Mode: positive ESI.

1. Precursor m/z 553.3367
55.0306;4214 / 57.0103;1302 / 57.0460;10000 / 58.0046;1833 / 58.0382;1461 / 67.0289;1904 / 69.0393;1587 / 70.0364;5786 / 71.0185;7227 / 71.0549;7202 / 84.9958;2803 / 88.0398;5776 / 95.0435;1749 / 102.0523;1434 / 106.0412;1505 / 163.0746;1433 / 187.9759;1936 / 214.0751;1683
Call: Tentative composition C28H50NaO9+. Another ion of the same compound would help confirm this. Much of the strong signal is not assigned to this ion. RT 2.6 min.

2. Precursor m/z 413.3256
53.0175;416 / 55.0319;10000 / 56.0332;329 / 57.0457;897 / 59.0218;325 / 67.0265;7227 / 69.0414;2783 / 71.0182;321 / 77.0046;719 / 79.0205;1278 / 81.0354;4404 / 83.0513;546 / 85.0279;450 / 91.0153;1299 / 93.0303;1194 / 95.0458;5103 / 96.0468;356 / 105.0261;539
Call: Tentative composition C24H45O5+. A better scan would help confirm this. Much of the strong signal is not assigned to this ion. RT 2.6 min.

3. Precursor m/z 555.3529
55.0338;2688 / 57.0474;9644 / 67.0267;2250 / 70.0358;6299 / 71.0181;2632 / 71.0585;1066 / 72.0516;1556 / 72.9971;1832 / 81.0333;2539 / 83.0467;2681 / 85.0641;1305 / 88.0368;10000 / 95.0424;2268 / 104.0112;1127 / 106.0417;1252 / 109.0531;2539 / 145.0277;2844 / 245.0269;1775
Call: Tentative composition C28H52NaO9+. Another ion of the same compound would help confirm this. Much of the strong signal is not assigned to this ion. RT 2.6 min.

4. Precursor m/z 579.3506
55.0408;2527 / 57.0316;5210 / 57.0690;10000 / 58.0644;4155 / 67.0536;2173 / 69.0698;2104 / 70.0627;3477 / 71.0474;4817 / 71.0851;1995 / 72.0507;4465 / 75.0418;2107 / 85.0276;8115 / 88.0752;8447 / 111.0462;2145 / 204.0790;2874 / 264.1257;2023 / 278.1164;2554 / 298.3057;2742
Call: Tentative composition C32H51O9+. A better scan would help confirm this. RT 2.7 min.

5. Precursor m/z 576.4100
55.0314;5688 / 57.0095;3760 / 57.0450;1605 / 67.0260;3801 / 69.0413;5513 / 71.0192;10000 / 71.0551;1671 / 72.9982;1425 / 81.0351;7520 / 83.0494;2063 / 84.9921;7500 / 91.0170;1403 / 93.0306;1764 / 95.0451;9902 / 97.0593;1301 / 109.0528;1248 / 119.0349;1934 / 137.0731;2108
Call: Tentative composition C30H58NO9+. A better scan would help confirm this. Much of the strong signal is not assigned to this ion. RT 2.7 min.

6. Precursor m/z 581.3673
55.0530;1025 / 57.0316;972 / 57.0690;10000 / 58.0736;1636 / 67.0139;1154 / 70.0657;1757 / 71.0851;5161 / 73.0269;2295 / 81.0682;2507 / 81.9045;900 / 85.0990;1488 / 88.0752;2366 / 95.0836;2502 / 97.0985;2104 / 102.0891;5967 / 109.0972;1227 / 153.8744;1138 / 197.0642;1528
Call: Fragments with one fitting formula: 88.0752 C4H10NO+, 73.0269 C3H5O2+, 71.0851 C5H11+, 70.0657 C4H8N+, 57.0690 C4H9+, 55.0530 C4H7+. Possible markers: 70.0657 (proline immonium). No confident formula. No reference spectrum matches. RT 2.7 min.

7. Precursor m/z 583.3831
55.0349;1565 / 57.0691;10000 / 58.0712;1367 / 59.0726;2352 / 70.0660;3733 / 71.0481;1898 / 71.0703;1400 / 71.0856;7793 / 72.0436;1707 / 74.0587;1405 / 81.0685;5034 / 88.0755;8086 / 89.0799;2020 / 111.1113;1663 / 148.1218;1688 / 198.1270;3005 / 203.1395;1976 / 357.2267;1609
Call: Fragments with one fitting formula: 88.0755 C4H10NO+, 74.0587 C3H8NO+, 72.0436 C3H6NO+, 71.0856 C5H11+, 70.0660 C4H8N+, 57.0691 C4H9+. Possible markers: 70.0660 (proline immonium). No confident formula. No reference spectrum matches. RT 2.8 min.

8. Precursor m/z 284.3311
57.0690;1582 C4H9+ / 58.0641;4387 C3H8N+ / 60.0798;10000 C3H10N+ / 77.0394;316 / 86.0939;347 / 130.0658;455 / 163.1241;331 / 172.0940;956 / 179.1971;1024 / 185.1141;516
Call: Likely cetrimonium, CCCCCCCCCCCCCCCC[N+](C)(C)C or a close isomer (C19H42N, [M]+). Likely class: Organonitrogen compounds. RT 2.8 min.
Structure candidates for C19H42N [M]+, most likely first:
  cetrimonium, CCCCCCCCCCCCCCCC[N+](C)(C)C (87%)
  none of these (13%)

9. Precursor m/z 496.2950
57.0704;10000 C4H9+ / 69.0681;1373 C5H9+ / 70.0679;1205 / 85.1022;1985 C6H13+ / 86.0586;1442 / 88.0748;357 / 92.9736;1443 CH2O3P+ / 97.0951;428 / 102.0906;1000 / 111.9473;972 / 120.0808;994 C8H10N+ / 121.0818;695 / 197.1099;855 / 202.1613;623 / 258.3045;517 / 301.1586;1472 / 314.2732;742 / 339.1748;667
Call: Tentative composition C28H44NNaO3P+. Another ion of the same compound would help confirm this. RT 2.9 min.

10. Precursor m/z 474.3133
55.0561;323 / 57.0695;10000 C4H9+ / 58.0718;572 / 77.0373;2603 C6H5+ / 91.0540;677 C7H7+ / 95.0472;833 / 105.0678;616 / 119.0824;360 / 132.0903;323 / 133.0974;356 / 153.0667;707 C5H14O3P+ / 156.0192;2499 / 174.0291;1053 / 233.0302;445 / 250.0603;1505 C12H13NO3P+
Call: Tentative composition C28H45NO3P+. Likely class: Benzene and substituted derivatives. RT 2.9 min.
Structure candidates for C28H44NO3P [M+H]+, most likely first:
  CC(C)(C)c1ccc(OP(N)(=O)Oc2ccc(C(C)(C)C)cc2C(C)(C)C)c(C(C)(C)C)c1 (in silico) (15%)
  none of these (85%)

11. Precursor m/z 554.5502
55.0542;1100 C4H7+ / 56.0569;370 / 57.0698;10000 C4H9+ / 58.0723;821 / 69.0705;850 C5H9+ / 70.0647;4988 / 71.0657;1008 / 71.0854;2494 C5H11+ / 81.0678;498 / 83.0851;830 C6H11+ / 85.1007;519 C6H13+ / 88.0759;2495 / 95.0847;752 C7H11+ / 97.0992;411 / 102.0896;1061 / 105.0693;2184 C8H9+ / 106.0837;591 / 283.2550;363
Call: Tentative composition C35H72NO3+. RT 3.0 min.

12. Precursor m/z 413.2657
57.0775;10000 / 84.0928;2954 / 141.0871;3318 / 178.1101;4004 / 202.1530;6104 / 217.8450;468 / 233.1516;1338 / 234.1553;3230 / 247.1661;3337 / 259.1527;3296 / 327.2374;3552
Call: Tentative composition C24H38NaO4+. A better scan would help confirm this. Much of the strong signal is not assigned to this ion. RT 3.0 min.

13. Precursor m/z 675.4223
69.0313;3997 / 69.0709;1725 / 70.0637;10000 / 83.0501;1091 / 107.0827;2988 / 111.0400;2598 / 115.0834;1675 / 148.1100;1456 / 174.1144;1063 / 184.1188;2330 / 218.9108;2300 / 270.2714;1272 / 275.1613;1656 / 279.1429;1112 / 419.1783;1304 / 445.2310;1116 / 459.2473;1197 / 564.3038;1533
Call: Fragments with one fitting formula: 83.0501 C5H7O+, 70.0637 C4H8N+, 69.0709 C5H9+. Possible markers: 70.0637 (proline immonium). No confident formula. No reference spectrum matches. RT 3.2 min.

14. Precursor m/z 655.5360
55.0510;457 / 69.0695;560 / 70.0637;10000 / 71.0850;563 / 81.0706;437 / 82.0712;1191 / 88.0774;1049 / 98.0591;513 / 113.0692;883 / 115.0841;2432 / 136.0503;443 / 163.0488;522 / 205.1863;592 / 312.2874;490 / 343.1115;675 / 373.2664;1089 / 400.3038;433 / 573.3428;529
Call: Fragments with one fitting formula: 71.0850 C5H11+, 70.0637 C4H8N+, 69.0695 C5H9+. Possible markers: 70.0637 (proline immonium). No confident formula. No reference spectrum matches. RT 3.4 min.

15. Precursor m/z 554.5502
55.0540;1066 C4H7+ / 57.0340;345 / 57.0697;10000 C4H9+ / 58.0685;645 / 69.0684;790 C5H9+ / 70.0653;3367 / 71.0848;2356 C5H11+ / 72.0881;507 / 73.0280;535 C3H5O2+ / 81.0707;470 C6H9+ / 85.1027;645 / 88.0745;2673 / 102.0895;370
Call: Tentative composition C35H72NO3+. RT 3.4 min.

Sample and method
Organism or sample type: Antarctic bacteria
Instrument: Agilent QTOF
Study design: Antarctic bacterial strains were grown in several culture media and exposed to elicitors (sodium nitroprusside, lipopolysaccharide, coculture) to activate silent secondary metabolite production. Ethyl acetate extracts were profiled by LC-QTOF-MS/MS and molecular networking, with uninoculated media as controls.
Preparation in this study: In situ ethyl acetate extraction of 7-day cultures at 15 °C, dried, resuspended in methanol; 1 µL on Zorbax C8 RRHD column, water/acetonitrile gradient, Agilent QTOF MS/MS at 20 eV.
This injection: medium: CGA
Study: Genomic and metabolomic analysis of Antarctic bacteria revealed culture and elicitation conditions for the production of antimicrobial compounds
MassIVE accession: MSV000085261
